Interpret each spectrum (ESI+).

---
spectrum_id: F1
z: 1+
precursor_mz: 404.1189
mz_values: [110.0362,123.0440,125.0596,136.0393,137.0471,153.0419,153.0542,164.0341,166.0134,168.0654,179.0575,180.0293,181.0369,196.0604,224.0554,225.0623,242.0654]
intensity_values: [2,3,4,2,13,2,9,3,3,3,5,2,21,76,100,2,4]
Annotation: [M+H]+ of C16H21NO11; a weak lead is COc1ccc2c(c1OC)OC(OC1OC(CO)C(O)C(O)C1O)C(=O)N2O or something close to it. Class: Organooxygen compounds. Retention 2.0 min.
Chance of each structure for C16H21NO11 [M+H]+: COc1ccc2c(c1OC)OC(OC1OC(CO)C(O)C(O)C1O)C(=O)N2O, p=0.58 | COc1cc2c(cc1OC)N(O)C(=O)C(OC1OC(CO)C(O)C(O)C1O)O2 (in silico), p=0.03 | none of these, p=0.39
Annotated peaks: 224.0554 C10H10NO5+ | 196.0604 C9H10NO4+ | 181.0369 C8H7NO4+• | 153.0542 C8H9O3+ | 137.0471 C7H7NO2+•

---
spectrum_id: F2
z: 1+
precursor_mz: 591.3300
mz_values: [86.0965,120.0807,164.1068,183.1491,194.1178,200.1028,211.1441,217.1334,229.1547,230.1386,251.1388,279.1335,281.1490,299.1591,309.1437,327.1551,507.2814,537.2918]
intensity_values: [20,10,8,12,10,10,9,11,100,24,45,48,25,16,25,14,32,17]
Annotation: Fragments with one fitting formula: 120.0807 C8H10N+, 86.0965 C5H12N+. Often a marker: 86.0965 (leucine or isoleucine immonium); isomers are possible. Retention 2.2 min.

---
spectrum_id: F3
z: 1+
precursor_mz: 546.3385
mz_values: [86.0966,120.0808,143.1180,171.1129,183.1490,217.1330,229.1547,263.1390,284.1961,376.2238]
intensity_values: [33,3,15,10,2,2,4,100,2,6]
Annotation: Fragments with one fitting formula: 143.1180 C7H15N2O+, 86.0966 C5H12N+. Often a marker: 86.0966 (leucine or isoleucine immonium); isomers are possible. Retention 3.2 min.

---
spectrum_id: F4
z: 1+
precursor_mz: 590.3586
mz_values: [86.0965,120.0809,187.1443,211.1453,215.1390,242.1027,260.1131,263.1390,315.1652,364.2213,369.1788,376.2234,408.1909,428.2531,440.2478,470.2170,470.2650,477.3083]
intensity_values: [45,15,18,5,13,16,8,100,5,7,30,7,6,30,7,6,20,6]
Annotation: Fragments with one fitting formula: 120.0809 C8H10N+, 86.0965 C5H12N+. Often a marker: 86.0965 (leucine or isoleucine immonium); isomers are possible. Retention 3.2 min.

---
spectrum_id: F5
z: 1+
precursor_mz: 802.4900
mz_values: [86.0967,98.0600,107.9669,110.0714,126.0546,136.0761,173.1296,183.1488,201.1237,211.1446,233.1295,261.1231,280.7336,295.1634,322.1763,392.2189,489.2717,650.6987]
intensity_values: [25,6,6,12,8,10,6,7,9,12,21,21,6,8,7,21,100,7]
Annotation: Fragments with one fitting formula: 136.0761 C8H10NO+, 86.0967 C5H12N+. Often a marker: 86.0967 (leucine or isoleucine immonium); isomers are possible. Retention 3.3 min.

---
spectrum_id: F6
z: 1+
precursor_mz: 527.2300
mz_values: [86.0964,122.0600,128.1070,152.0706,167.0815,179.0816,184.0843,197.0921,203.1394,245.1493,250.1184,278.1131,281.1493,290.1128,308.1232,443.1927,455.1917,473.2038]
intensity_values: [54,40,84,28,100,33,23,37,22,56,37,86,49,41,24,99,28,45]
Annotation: Fragments with one fitting formula: 86.0964 C5H12N+. Often a marker: 86.0964 (leucine or isoleucine immonium); isomers are possible. Retention 1.4 min.

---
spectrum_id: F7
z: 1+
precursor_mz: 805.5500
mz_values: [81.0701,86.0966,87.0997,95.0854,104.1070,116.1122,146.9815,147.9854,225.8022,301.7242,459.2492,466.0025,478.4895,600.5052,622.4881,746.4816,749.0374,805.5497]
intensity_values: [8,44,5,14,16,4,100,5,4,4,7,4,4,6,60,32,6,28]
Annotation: Tentatively the lipid PC 36:4 (C44H80NO8P, [M+Na]+). What was isolated is the M+1 isotope of that ion. Retention 5.1 min.

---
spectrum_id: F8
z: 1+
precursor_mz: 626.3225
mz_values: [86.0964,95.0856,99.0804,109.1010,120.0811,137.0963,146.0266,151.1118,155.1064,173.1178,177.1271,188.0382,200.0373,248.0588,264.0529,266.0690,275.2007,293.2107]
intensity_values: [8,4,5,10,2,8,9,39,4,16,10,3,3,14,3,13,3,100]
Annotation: Fragments with one fitting formula: 173.1178 C9H17O3+, 137.0963 C9H13O+, 109.1010 C8H13+, 86.0964 C5H12N+. Retention 3.5 min.

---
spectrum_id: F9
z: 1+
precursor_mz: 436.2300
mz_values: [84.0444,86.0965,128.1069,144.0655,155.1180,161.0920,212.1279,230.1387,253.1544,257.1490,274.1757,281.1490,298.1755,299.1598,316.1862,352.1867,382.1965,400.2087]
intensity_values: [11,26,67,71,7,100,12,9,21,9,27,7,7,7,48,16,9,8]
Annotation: Ion formula probably C18H34N3O9+. Retention 1.5 min.
Annotated peaks: 400.2087 C18H30N3O7+ loss of 2 H2O | 382.1965 C18H28N3O6+ loss of 3 H2O | 352.1867 C17H26N3O5+ loss of CH8O4 | 316.1862 C14H26N3O5+ | 299.1598 C14H23N2O5+ | 298.1755 C14H24N3O4+ | 274.1757 C12H24N3O4+ | 257.1490 C12H21N2O4+ | 253.1544 C13H21N2O3+ | 230.1387 C11H20NO4+ | 212.1279 C11H18NO3+ | 161.0920 C6H13N2O3+ | 155.1180 C8H15N2O+ | 144.0655 C6H10NO3+ | 128.1069 C7H14NO+ | 86.0965 C5H12N+ | 84.0444 C4H6NO+

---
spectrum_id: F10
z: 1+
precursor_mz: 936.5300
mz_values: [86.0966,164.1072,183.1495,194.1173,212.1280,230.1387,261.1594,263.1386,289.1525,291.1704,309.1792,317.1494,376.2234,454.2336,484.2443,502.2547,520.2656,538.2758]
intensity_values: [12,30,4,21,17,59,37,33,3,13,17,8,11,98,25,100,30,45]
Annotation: Fragments with one fitting formula: 164.1072 C10H14NO+, 86.0966 C5H12N+. Retention 2.5 min.

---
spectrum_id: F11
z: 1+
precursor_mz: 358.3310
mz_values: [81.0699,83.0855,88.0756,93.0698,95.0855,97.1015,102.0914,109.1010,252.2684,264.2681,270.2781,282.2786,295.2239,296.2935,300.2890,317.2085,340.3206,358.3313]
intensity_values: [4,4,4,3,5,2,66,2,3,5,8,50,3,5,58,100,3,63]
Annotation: The ion is C21H44NO3+. This scan alone may not settle the call. Retention 5.2 min.
Chance of each structure for C21H43NO3 [M+H]+: CCCCCCCCCCCCCCC1OC(C)(C)OC1C(N)CO, p=0.12 | CCCCCCCCCCCCCCC(O)C1OC(C)(C)OCC1N, p=0.05 | none of these, p=0.83
Annotated peaks: 358.3313 C21H44NO3+ precursor | 300.2890 C18H38NO2+ loss of C3H6O | 296.2935 C19H38NO+ loss of C2H6O2 | 282.2786 C18H36NO+ loss of C3H8O2 | 270.2781 C17H36NO+ loss of C4H8O2 | 264.2681 C18H34N+ loss of C3H10O3 | 102.0914 C5H12NO+ | 95.0855 C7H11+ | 83.0855 C6H11+ | 81.0699 C6H9+

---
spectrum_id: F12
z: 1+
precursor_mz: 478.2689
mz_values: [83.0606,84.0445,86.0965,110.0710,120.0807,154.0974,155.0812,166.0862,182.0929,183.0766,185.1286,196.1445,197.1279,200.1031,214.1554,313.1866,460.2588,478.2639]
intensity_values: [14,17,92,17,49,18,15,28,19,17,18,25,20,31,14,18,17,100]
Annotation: Neutral losses: H2O to 460.2588. Fragments with one fitting formula: 120.0807 C8H10N+, 110.0710 C5H8N3+, 86.0965 C5H12N+, 84.0445 C4H6NO+, 83.0606 C4H7N2+. Often a marker: 120.0807 (phenylalanine immonium), 110.0710 (histidine immonium), 86.0965 (leucine or isoleucine immonium); isomers are possible. Ranked ion formulas (unconfirmed): C28H36N3O4+, score 0.32. Retention 2.5 min.

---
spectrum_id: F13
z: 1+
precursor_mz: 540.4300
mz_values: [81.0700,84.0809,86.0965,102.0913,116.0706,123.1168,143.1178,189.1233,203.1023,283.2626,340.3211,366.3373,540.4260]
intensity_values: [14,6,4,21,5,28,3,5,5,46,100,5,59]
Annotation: Fragments with one fitting formula: 123.1168 C9H15+, 116.0706 C5H10NO2+, 84.0809 C5H10N+, 81.0700 C6H9+. Retention 5.5 min.

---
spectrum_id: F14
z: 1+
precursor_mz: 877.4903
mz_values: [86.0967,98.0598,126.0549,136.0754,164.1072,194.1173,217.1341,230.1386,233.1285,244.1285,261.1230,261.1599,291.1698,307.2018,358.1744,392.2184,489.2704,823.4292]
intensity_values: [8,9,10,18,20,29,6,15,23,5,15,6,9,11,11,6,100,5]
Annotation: Fragments with one fitting formula: 164.1072 C10H14NO+, 86.0967 C5H12N+. Retention 3.0 min.

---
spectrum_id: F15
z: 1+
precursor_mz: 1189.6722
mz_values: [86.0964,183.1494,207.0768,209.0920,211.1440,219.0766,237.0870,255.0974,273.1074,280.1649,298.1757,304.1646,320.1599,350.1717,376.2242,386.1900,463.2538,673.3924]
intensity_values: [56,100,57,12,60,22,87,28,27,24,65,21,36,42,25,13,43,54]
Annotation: Fragments with one fitting formula: 86.0964 C5H12N+. Often a marker: 86.0964 (leucine or isoleucine immonium); isomers are possible. Retention 3.6 min.

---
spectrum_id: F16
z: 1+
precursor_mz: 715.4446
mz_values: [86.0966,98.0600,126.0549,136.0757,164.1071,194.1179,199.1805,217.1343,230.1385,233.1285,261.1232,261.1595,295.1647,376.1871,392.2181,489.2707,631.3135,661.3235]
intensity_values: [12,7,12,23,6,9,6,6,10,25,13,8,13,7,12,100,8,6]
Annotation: Fragments with one fitting formula: 164.1071 C10H14NO+, 86.0966 C5H12N+. Retention 3.1 min.

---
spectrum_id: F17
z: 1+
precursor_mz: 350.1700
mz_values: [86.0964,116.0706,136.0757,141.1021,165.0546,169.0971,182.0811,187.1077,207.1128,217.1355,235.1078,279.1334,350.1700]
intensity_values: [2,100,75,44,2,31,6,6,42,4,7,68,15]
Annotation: [M+H]+ of C17H23N3O5; probably Ala-Tyr-Pro, CC(N)C(=O)NC(Cc1ccc(O)cc1)C(=O)N1CCCC1C(=O)O or a near isomer. Retention 0.7 min.
Chance of each structure for C17H23N3O5 [M+H]+: Ala-Tyr-Pro, CC(N)C(=O)NC(Cc1ccc(O)cc1)C(=O)N1CCCC1C(=O)O, p=0.71 | none of these, p=0.29
Annotated peaks: 350.1700 C17H24N3O5+ precursor | 279.1334 C14H19N2O4+ loss of C3H5NO | 235.1078 C12H15N2O3+ | 207.1128 C11H15N2O2+ | 187.1077 C8H15N2O3+ | 182.0811 C9H12NO3+ | 169.0971 C8H13N2O2+ | 141.1021 C7H13N2O+ | 136.0757 C8H10NO+ | 116.0706 C5H10NO2+

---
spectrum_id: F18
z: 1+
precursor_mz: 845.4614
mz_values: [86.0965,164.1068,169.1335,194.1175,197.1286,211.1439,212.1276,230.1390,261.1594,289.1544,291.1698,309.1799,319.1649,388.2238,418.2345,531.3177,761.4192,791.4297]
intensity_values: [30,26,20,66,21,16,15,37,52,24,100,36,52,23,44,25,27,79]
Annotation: Neutral losses: 3 H2O to 791.4297. Fragments with one fitting formula: 86.0965 C5H12N+. Often a marker: 86.0965 (leucine or isoleucine immonium); isomers are possible. Retention 2.2 min.

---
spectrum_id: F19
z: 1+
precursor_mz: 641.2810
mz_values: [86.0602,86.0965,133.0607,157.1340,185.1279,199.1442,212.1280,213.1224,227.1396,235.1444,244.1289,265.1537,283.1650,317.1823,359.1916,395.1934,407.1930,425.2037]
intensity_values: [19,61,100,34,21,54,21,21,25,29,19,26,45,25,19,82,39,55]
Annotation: Fragments with one fitting formula: 157.1340 C8H17N2O+, 86.0965 C5H12N+, 86.0602 C4H8NO+. Often a marker: 86.0965 (leucine or isoleucine immonium); isomers are possible. Retention 0.7 min.

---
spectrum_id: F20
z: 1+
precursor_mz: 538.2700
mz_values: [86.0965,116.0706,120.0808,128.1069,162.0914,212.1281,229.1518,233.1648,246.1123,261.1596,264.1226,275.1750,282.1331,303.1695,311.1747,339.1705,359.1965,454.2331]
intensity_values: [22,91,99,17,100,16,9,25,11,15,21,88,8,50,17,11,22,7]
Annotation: Fragments with one fitting formula: 120.0808 C8H10N+, 116.0706 C5H10NO2+, 86.0965 C5H12N+. Often a marker: 120.0808 (phenylalanine immonium), 86.0965 (leucine or isoleucine immonium); isomers are possible. Retention 3.0 min.

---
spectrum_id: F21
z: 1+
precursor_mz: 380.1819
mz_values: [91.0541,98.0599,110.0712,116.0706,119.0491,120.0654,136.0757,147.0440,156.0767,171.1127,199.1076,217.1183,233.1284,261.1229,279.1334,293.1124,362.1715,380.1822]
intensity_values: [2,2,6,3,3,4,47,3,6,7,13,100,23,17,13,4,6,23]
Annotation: [M+H]+ of C18H25N3O6; probably Tyr-Pro-Thr, CC(O)C(NC(=O)C1CCCN1C(=O)C(N)Cc1ccc(O)cc1)C(=O)O or a near isomer. Retention 0.7 min.
Chance of each structure for C18H25N3O6 [M+H]+: Tyr-Pro-Thr, CC(O)C(NC(=O)C1CCCN1C(=O)C(N)Cc1ccc(O)cc1)C(=O)O, p=0.73 | none of these, p=0.27
Annotated peaks: 380.1822 C18H26N3O6+ precursor | 362.1715 C18H24N3O5+ loss of H2O | 293.1124 C14H17N2O5+ loss of C4H9NO | 279.1334 C14H19N2O4+ | 261.1229 C14H17N2O3+ | 233.1284 C13H17N2O2+ | 217.1183 C9H17N2O4+ | 199.1076 C9H15N2O3+ | 171.1127 C8H15N2O2+ | 156.0767 C6H10N3O2+ | 136.0757 C8H10NO+ | 110.0712 C5H8N3+

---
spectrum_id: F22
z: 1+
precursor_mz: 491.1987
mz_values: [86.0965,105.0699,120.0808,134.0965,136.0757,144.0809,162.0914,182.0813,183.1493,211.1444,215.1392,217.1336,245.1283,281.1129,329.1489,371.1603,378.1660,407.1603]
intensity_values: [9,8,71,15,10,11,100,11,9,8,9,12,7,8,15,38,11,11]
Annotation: Fragments with one fitting formula: 144.0809 C10H10N+, 134.0965 C9H12N+, 120.0808 C8H10N+, 105.0699 C8H9+, 86.0965 C5H12N+. Often a marker: 120.0808 (phenylalanine immonium); isomers are possible. Retention 2.4 min.

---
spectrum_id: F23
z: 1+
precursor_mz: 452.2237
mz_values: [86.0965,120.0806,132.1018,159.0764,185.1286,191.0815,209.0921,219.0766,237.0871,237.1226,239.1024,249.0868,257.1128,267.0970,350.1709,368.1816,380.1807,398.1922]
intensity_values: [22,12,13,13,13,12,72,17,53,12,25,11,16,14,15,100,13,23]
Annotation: Neutral losses: 3 H2O to 398.1922. Fragments with one fitting formula: 159.0764 C6H11N2O3+, 120.0806 C8H10N+, 86.0965 C5H12N+. Often a marker: 86.0965 (leucine or isoleucine immonium); isomers are possible. Retention 0.7 min.

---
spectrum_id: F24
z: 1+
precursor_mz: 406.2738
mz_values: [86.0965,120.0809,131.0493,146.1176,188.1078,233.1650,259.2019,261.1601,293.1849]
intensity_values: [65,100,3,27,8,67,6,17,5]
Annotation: Fragments with one fitting formula: 120.0809 C8H10N+, 86.0965 C5H12N+. Often a marker: 120.0809 (phenylalanine immonium), 86.0965 (leucine or isoleucine immonium); isomers are possible. Retention 3.4 min.

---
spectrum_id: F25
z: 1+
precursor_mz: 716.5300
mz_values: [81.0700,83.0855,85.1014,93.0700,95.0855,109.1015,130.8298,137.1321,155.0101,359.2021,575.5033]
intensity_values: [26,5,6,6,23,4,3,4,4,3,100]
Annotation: Ranked ion formulas (unconfirmed): C39H74NO10+, score 0.79. Under C39H74NO10+: fragments: 575.5033 C37H67O4+, 137.1321 C10H17+, 109.1015 C8H13+, 95.0855 C7H11+, 93.0700 C7H9+, 85.1014 C6H13+, 83.0855 C6H11+, 81.0700 C6H9+. Retention 4.6 min.

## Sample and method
Species: Zea mays, Bacillus subtilis
Mass spectrometer: Q-Exactive
Preparation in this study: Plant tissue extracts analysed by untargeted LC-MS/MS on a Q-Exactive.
Material: seed
Time: time point T2
Title: Corn Time Laps II
